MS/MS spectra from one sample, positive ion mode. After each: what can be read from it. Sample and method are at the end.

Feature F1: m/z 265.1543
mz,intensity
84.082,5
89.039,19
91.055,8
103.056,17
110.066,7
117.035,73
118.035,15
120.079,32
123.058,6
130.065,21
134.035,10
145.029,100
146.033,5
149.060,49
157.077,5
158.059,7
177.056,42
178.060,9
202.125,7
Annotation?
C14H21N2O3+; most likely C14H20N2O3 as [M+H]+. No structure assigned. This scan alone may not settle the call. Retention 3.0 min.

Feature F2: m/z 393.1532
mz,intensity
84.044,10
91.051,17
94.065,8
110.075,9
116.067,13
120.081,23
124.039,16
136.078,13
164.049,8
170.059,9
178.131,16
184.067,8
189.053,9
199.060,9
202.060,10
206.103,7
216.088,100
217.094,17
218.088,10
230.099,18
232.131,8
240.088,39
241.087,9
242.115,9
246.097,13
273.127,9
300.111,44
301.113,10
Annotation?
Best ion formula, uncertain: C16H21N6O6+. This scan alone may not settle the call. Retention 3.1 min.
Chance of each structure for C16H20N6O6 [M+H]+: 25% COC(=O)NC(C(=O)OC)C(O)Cc1c(C)nc2n(C)c3nc[nH]c3c(=O)n12; 75% not listed

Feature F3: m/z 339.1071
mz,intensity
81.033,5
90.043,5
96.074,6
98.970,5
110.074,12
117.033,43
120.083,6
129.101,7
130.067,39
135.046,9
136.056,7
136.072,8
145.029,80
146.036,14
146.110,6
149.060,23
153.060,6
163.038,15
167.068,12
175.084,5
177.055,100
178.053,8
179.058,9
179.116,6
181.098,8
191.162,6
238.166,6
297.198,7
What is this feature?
C16H19O8+; most likely C16H18O8 as [M+H]+. No structure assigned. Likely class: Cinnamic acids and derivatives. Retention 3.0 min.

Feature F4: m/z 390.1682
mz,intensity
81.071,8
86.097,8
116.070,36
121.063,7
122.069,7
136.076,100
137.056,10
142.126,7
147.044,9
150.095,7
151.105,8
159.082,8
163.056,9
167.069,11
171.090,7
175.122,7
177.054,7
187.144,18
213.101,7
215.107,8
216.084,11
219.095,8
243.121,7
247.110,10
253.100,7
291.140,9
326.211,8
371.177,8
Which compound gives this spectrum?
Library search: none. No formula scored well. By mass alone: 136.076 C8H10NO+, 116.070 C5H10NO2+, 86.097 C5H12N+. Retention 3.1 min.

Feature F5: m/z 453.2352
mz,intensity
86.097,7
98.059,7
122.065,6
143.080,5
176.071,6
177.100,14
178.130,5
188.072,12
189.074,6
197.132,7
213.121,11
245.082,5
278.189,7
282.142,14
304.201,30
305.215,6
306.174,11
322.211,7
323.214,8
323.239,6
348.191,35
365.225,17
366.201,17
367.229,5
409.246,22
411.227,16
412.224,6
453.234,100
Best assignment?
Best ion formula, uncertain: C21H33N4O7+. This scan alone may not settle the call. Retention 2.9 min.

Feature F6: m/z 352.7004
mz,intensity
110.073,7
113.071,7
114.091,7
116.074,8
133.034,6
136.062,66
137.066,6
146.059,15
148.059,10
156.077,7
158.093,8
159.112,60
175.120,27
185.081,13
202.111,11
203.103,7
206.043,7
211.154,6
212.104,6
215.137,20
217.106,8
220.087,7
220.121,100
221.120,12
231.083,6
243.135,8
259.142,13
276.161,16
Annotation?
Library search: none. No formula scored well. By mass alone: 136.062 C5H6N5+, 114.091 C6H12NO+, 113.071 C5H9N2O+. Retention 2.9 min.

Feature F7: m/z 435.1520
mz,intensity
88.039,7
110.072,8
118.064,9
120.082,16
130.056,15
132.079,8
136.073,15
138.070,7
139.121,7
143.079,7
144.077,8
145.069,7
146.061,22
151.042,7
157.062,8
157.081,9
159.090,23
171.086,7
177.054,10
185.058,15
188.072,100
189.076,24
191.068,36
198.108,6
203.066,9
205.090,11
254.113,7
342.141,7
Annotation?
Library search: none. No formula scored well. By mass alone: 88.039 C3H6NO2+. Retention 3.0 min.

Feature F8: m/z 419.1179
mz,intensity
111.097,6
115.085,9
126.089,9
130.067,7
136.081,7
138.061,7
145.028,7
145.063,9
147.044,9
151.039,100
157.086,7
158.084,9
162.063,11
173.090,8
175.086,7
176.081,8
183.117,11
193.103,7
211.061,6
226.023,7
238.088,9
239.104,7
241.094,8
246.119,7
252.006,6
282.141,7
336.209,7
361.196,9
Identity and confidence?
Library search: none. No formula scored well. By mass alone: 157.086 C8H13O3+. Retention 3.0 min.

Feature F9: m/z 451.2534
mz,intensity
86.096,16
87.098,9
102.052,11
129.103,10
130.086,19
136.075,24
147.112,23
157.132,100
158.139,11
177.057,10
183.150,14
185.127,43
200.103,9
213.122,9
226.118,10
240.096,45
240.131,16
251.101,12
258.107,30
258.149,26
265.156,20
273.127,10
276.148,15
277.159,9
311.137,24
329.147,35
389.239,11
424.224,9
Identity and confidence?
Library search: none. No formula scored well. By mass alone: 129.103 C6H13N2O+, 86.096 C5H12N+. Retention 3.2 min.

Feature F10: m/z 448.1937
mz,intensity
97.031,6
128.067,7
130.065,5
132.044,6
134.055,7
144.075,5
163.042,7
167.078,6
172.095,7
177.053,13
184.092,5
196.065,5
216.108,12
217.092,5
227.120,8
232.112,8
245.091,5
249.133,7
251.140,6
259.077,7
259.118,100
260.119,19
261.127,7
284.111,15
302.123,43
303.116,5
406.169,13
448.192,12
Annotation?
Tentatively NC1=NC2NCC(CNc3ccc(C(=O)NC(CCC(=O)O)C(=O)O)cc3)NC2C(=O)N1 (C19H25N7O6, [M+H]+). Likely class: Carboxylic acids and derivatives. This scan alone may not settle the call. Retention 2.9 min.
Chance of each structure for C19H25N7O6 [M+H]+: 53% NC1=NC2NCC(CNc3ccc(C(=O)NC(CCC(=O)O)C(=O)O)cc3)NC2C(=O)N1; 47% not listed

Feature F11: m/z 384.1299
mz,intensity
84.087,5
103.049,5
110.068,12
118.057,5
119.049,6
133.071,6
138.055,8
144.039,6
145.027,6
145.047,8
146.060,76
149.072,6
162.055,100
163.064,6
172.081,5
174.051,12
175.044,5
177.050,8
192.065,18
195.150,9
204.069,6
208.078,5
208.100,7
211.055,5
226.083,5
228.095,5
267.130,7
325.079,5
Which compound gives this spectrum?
Best ion formula, uncertain: C17H22NO9+. This scan alone may not settle the call. Retention 3.2 min.

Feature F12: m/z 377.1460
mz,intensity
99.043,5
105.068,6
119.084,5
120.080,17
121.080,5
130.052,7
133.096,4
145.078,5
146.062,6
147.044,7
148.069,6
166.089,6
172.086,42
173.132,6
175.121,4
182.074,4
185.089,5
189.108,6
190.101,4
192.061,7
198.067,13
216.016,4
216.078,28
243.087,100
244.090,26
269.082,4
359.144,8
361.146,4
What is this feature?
Tentatively Riboflavin, Cc1cc2nc3c(=O)[nH]c(=O)nc-3n(CC(O)C(O)C(O)CO)c2cc1C (C17H20N4O6, [M+H]+). Likely class: Pteridines and derivatives. Retention 3.2 min.
Chance of each structure for C17H20N4O6 [M+H]+: 58% Riboflavin, Cc1cc2nc3c(=O)[nH]c(=O)nc-3n(CC(O)C(O)C(O)CO)c2cc1C; 6% Cc1ccc2c(nc3c(=O)[nH]c(=O)nc-3n2CC(O)C(O)C(O)CO)c1C; 36% not listed

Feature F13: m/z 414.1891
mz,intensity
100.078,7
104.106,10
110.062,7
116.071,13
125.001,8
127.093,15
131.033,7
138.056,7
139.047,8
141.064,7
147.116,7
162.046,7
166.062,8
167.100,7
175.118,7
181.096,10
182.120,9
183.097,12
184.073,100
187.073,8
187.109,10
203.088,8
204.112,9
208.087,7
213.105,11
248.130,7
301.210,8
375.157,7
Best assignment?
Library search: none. No formula scored well. By mass alone: 138.056 C7H8NO2+, 116.071 C5H10NO2+. Retention 3.0 min.

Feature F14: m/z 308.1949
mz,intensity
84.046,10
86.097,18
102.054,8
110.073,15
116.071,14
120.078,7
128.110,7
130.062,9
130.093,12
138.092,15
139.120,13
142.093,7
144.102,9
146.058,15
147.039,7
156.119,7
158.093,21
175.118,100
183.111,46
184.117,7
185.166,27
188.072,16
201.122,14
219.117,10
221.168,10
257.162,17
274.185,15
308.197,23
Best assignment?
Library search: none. No formula scored well. By mass alone: 144.102 C7H14NO2+, 138.092 C8H12NO+, 116.071 C5H10NO2+. Retention 3.0 min.

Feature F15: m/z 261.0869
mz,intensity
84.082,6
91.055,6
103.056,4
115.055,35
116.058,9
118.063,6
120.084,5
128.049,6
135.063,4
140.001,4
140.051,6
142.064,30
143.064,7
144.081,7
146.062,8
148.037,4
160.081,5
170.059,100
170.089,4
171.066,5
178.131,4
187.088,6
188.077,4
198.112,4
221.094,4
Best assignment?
C13H13N2O4+; most likely C13H12N2O4 as [M+H]+. No structure assigned. Retention 2.9 min.
Chance of each structure for C13H12N2O4 [M+H]+: 20% O=C(O)C1Cc2c([nH]c3ccccc23)C(C(=O)O)N1; 4% ethyl 3-(1H-indol-3-yl)-2-nitroprop-2-enoate, CCOC(=O)C(=Cc1c[nH]c2ccccc12)[N+](=O)[O-]; 76% not listed

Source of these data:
Organism or sample type: Mus musculus
Mass spectrometer: maXis
Preparation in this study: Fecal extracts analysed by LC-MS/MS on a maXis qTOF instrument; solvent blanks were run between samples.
Study design: Mouse fecal samples were collected longitudinally before and after antibiotic treatment, with mice gavaged with different bile acids. The design follows each mouse over time: pre-antibiotic, during treatment, and recovery.
Sample metadata: treatment: antibiotics (ampicillin, vancomycin, neomycin, metronidazole) and bile acid gavage; method: maXis qTOF, LC-MS/MS; material: feces; time: 48 hours
Dataset: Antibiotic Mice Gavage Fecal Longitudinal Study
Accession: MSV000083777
